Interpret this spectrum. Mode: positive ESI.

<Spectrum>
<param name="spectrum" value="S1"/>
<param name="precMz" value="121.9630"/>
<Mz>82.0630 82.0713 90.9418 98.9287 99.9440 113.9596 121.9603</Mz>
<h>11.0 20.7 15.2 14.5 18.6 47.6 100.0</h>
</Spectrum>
Likely inorganic or metal-containing ion. A better scan would help confirm this. RT 7.5 min.

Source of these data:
Organism or sample type: Homo sapiens
Mass spectrometer: maXis
Sample: clinical group: healthy; material: skin
Title: DrugMetabolism
